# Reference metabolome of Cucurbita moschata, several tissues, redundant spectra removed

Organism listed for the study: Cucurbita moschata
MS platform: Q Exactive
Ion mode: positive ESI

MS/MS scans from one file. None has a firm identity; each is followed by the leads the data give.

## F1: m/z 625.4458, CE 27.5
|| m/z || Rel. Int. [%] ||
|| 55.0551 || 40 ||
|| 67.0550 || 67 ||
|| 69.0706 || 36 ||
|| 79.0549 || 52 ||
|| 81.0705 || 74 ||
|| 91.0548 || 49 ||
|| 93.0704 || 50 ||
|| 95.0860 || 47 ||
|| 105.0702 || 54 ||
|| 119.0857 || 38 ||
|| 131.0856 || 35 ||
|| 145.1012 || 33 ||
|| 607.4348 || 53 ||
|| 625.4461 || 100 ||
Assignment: Tentative composition C39H61O6+.
Peak formulas, by exact mass: m/z 55.0551 C4H7+; m/z 67.0550 C5H7+; m/z 69.0706 C5H9+; m/z 79.0549 C6H7+; m/z 81.0705 C6H9+; m/z 91.0548 C7H7+; m/z 93.0704 C7H9+; m/z 95.0860 C7H11+; m/z 105.0702 C8H9+; m/z 119.0857 C9H11+; m/z 131.0856 C10H11+; m/z 145.1012 C11H13+; m/z 625.4461 C39H61O6+ (precursor)

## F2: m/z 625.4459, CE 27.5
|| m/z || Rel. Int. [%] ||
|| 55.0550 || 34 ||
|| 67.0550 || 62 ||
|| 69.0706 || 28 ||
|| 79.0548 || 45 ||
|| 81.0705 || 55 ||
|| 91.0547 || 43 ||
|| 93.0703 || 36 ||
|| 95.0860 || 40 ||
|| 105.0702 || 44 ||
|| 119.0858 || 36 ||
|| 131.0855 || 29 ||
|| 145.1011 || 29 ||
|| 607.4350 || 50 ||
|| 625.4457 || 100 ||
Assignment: Tentative composition C39H61O6+.
Peak formulas, by exact mass: m/z 55.0550 C4H7+; m/z 67.0550 C5H7+; m/z 69.0706 C5H9+; m/z 79.0548 C6H7+; m/z 81.0705 C6H9+; m/z 91.0547 C7H7+; m/z 93.0703 C7H9+; m/z 95.0860 C7H11+; m/z 105.0702 C8H9+; m/z 119.0858 C9H11+; m/z 131.0855 C10H11+; m/z 145.1011 C11H13+; m/z 625.4457 C39H61O6+ (precursor)

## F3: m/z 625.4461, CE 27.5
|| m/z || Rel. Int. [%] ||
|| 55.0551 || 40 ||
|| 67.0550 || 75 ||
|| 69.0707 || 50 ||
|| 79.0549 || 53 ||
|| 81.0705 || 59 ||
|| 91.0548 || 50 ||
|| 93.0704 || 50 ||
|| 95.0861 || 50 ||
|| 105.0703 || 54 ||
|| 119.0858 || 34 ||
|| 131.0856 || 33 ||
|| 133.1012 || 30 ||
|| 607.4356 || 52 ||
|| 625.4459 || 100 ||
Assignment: Tentative composition C39H61O6+.
Peak formulas, by exact mass: m/z 55.0551 C4H7+; m/z 67.0550 C5H7+; m/z 69.0707 C5H9+; m/z 79.0549 C6H7+; m/z 81.0705 C6H9+; m/z 91.0548 C7H7+; m/z 93.0704 C7H9+; m/z 95.0861 C7H11+; m/z 105.0703 C8H9+; m/z 119.0858 C9H11+; m/z 131.0856 C10H11+; m/z 133.1012 C10H13+; m/z 607.4356 C39H59O5+ loss of H2O; m/z 625.4459 C39H61O6+ (precursor)

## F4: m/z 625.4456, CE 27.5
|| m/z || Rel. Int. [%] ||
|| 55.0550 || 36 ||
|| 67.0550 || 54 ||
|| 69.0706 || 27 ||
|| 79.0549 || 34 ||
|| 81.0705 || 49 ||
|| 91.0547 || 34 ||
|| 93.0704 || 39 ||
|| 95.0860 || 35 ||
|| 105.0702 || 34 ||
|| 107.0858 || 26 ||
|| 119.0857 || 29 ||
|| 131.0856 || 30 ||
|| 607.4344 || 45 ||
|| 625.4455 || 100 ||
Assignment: Tentative composition C39H61O6+.
Peak formulas, by exact mass: m/z 55.0550 C4H7+; m/z 67.0550 C5H7+; m/z 69.0706 C5H9+; m/z 79.0549 C6H7+; m/z 81.0705 C6H9+; m/z 91.0547 C7H7+; m/z 93.0704 C7H9+; m/z 95.0860 C7H11+; m/z 105.0702 C8H9+; m/z 107.0858 C8H11+; m/z 119.0857 C9H11+; m/z 131.0856 C10H11+; m/z 625.4455 C39H61O6+ (precursor)

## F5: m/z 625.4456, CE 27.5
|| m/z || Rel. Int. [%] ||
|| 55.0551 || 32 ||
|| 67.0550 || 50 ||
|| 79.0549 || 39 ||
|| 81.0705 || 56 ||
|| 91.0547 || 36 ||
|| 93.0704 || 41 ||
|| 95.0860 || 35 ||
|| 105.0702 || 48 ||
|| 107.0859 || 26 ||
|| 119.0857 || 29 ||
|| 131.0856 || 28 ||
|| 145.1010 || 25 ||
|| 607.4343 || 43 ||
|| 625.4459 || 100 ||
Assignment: Tentative composition C39H61O6+.
Peak formulas, by exact mass: m/z 55.0551 C4H7+; m/z 67.0550 C5H7+; m/z 79.0549 C6H7+; m/z 81.0705 C6H9+; m/z 91.0547 C7H7+; m/z 93.0704 C7H9+; m/z 95.0860 C7H11+; m/z 105.0702 C8H9+; m/z 107.0859 C8H11+; m/z 119.0857 C9H11+; m/z 131.0856 C10H11+; m/z 145.1010 C11H13+; m/z 625.4459 C39H61O6+ (precursor)

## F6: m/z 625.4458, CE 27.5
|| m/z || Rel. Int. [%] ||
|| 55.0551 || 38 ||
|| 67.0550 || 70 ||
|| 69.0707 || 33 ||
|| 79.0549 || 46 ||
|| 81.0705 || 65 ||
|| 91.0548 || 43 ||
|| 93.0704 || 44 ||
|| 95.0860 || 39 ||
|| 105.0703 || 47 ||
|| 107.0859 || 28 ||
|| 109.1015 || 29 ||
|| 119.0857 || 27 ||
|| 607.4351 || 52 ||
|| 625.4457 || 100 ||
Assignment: Tentative composition C39H61O6+.
Peak formulas, by exact mass: m/z 55.0551 C4H7+; m/z 67.0550 C5H7+; m/z 69.0707 C5H9+; m/z 79.0549 C6H7+; m/z 81.0705 C6H9+; m/z 91.0548 C7H7+; m/z 93.0704 C7H9+; m/z 95.0860 C7H11+; m/z 105.0703 C8H9+; m/z 107.0859 C8H11+; m/z 109.1015 C8H13+; m/z 119.0857 C9H11+; m/z 625.4457 C39H61O6+ (precursor)

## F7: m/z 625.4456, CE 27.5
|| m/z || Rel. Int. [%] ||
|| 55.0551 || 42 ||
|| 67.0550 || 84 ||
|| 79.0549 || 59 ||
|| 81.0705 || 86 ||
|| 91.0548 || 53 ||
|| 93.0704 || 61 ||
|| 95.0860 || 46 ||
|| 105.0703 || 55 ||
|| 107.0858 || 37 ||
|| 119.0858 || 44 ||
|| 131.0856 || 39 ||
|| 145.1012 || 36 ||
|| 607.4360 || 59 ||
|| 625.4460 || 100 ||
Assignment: Tentative composition C39H61O6+.
Peak formulas, by exact mass: m/z 55.0551 C4H7+; m/z 67.0550 C5H7+; m/z 79.0549 C6H7+; m/z 81.0705 C6H9+; m/z 91.0548 C7H7+; m/z 93.0704 C7H9+; m/z 95.0860 C7H11+; m/z 105.0703 C8H9+; m/z 107.0858 C8H11+; m/z 119.0858 C9H11+; m/z 131.0856 C10H11+; m/z 145.1012 C11H13+; m/z 607.4360 C39H59O5+ loss of H2O; m/z 625.4460 C39H61O6+ (precursor)

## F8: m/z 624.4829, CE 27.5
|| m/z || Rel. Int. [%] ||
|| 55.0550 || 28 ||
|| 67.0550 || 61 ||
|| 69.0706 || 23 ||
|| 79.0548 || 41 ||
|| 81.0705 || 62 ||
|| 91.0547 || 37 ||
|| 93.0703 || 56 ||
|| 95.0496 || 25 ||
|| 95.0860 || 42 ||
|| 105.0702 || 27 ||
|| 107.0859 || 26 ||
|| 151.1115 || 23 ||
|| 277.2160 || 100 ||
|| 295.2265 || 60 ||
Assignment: Ion C36H66NO7+, likely [M+NH4]+ of C36H62O7; structure open.
Structure candidates for C36H62O7 [M+NH4]+, most likely first: CCCCCC1OC1CC1OC1CCCCCCCC(=O)OC(=O)CCCCCCCC1OC1CC1OC1CCCCC (in silico) (8%); CCCCCC1OC1CC=CCCCCCCCC(=O)OOOC(=O)CCCCCCCC=CCC1OC1CCCCC (in silico) (3%); none of these (89%)
Peak formulas, by exact mass: m/z 55.0550 C4H7+; m/z 67.0550 C5H7+; m/z 69.0706 C5H9+; m/z 79.0548 C6H7+; m/z 81.0705 C6H9+; m/z 91.0547 C7H7+; m/z 93.0703 C7H9+; m/z 95.0496 C6H7O+; m/z 95.0860 C7H11+; m/z 105.0702 C8H9+; m/z 107.0859 C8H11+; m/z 151.1115 C10H15O+; m/z 277.2160 C18H29O2+

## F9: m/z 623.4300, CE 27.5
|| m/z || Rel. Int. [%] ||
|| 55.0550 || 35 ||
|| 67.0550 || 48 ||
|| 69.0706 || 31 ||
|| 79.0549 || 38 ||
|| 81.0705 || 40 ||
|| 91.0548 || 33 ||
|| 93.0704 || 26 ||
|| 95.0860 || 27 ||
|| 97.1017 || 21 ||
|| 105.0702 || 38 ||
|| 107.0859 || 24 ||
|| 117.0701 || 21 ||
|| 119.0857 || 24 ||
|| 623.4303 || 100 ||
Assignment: By mass alone: 119.0857 C9H11+, 117.0701 C9H9+, 107.0859 C8H11+, 105.0702 C8H9+, 97.1017 C7H13+, 95.0860 C7H11+, 93.0704 C7H9+, 91.0548 C7H7+, 81.0705 C6H9+, 79.0549 C6H7+. Possible markers: 91.0548 (benzyl or tropylium).

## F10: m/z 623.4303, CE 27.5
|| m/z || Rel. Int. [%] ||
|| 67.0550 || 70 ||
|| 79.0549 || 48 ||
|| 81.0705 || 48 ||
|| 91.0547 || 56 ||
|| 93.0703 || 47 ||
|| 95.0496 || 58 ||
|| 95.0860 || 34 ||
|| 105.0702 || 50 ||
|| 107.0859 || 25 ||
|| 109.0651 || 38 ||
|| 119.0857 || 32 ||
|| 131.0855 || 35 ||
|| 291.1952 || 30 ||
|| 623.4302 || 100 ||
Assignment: Tentative composition C39H59O6+.
Peak formulas, by exact mass: m/z 67.0550 C5H7+; m/z 79.0549 C6H7+; m/z 81.0705 C6H9+; m/z 91.0547 C7H7+; m/z 93.0703 C7H9+; m/z 95.0496 C6H7O+; m/z 95.0860 C7H11+; m/z 105.0702 C8H9+; m/z 107.0859 C8H11+; m/z 109.0651 C7H9O+; m/z 119.0857 C9H11+; m/z 131.0855 C10H11+; m/z 623.4302 C39H59O6+ (precursor)

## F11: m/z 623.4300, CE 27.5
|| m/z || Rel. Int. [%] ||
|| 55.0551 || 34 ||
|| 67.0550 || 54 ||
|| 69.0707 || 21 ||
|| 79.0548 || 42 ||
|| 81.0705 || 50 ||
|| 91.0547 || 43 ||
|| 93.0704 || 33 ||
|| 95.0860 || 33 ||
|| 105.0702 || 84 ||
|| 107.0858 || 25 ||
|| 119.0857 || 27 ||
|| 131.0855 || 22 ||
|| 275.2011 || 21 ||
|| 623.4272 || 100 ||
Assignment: By mass alone: 131.0855 C10H11+, 119.0857 C9H11+, 107.0858 C8H11+, 105.0702 C8H9+, 95.0860 C7H11+, 93.0704 C7H9+, 91.0547 C7H7+, 81.0705 C6H9+, 79.0548 C6H7+. Possible markers: 91.0547 (benzyl or tropylium).

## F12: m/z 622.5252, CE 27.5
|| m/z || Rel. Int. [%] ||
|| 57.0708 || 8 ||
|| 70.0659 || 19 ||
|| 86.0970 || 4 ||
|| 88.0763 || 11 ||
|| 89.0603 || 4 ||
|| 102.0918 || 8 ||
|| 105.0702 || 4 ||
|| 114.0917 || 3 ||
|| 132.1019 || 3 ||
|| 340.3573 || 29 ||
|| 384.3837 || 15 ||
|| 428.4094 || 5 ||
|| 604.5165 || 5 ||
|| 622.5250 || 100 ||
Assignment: Losses from the precursor: H2O to 604.5165. By mass alone: 132.1019 C6H14NO2+, 114.0917 C6H12NO+, 105.0702 C8H9+, 102.0918 C5H12NO+, 89.0603 C4H9O2+, 88.0763 C4H10NO+, 86.0970 C5H12N+.

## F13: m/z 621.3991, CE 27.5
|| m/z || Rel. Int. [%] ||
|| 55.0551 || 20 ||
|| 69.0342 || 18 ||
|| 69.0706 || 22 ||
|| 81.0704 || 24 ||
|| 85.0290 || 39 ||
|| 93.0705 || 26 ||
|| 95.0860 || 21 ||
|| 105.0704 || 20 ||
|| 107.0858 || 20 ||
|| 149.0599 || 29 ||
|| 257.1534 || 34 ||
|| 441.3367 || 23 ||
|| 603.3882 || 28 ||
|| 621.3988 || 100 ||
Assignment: Ion C35H57O9+, likely [M+H]+ of C35H56O9; structure open.
Peak formulas, by exact mass: m/z 55.0551 C4H7+; m/z 69.0342 C4H5O+; m/z 69.0706 C5H9+; m/z 81.0704 C6H9+; m/z 85.0290 C4H5O2+; m/z 93.0705 C7H9+; m/z 95.0860 C7H11+; m/z 105.0704 C8H9+; m/z 107.0858 C8H11+; m/z 149.0599 C9H9O2+; m/z 257.1534 C17H21O2+; m/z 441.3367 C29H45O3+; m/z 621.3988 C35H57O9+ (precursor)

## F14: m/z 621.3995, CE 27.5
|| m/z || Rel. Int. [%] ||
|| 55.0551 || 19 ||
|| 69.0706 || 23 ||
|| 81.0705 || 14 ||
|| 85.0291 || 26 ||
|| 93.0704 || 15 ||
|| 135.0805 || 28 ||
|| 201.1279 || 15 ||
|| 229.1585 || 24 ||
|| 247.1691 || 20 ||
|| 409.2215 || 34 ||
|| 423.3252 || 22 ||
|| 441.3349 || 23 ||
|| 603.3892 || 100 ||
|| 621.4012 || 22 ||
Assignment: Ion C35H57O9+, likely [M+H]+ of C35H56O9; structure open. Class: Steroids and steroid derivatives.
Peak formulas, by exact mass: m/z 55.0551 C4H7+; m/z 69.0706 C5H9+; m/z 81.0705 C6H9+; m/z 85.0291 C4H5O2+; m/z 93.0704 C7H9+; m/z 135.0805 C9H11O+; m/z 201.1279 C14H17O+; m/z 229.1585 C16H21O+; m/z 247.1691 C16H23O2+; m/z 603.3892 C35H55O8+ loss of H2O; m/z 621.4012 C35H57O9+ (precursor)

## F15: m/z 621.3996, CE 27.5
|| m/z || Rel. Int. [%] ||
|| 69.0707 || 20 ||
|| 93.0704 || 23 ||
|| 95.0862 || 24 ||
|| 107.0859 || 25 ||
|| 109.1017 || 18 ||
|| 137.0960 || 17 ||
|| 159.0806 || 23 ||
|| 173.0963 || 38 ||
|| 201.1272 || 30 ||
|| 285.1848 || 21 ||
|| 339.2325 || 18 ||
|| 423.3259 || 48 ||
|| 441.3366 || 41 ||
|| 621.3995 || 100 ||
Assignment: Losses from the precursor: C6H12O6 to 441.3366. By mass alone: 137.0960 C9H13O+, 109.1017 C8H13+, 107.0859 C8H11+, 95.0862 C7H11+, 93.0704 C7H9+.
